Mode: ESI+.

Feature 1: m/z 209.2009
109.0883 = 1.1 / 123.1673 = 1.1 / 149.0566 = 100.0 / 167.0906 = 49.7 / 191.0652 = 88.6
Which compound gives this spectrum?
Reads as siloxane background ion. This scan alone may not settle the call. (p = 0.80). RT 26.2 min.

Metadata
Species: Homo sapiens
Instrument: LTQ Orbitrap Velos
Method: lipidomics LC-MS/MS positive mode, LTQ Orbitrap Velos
Extract: chloroform/methanol lipid phase (MPLEx)
Time: 48 h
Treatment: mock infection (no virus)
Material: hepatocarcinoma cell line cells
Dataset: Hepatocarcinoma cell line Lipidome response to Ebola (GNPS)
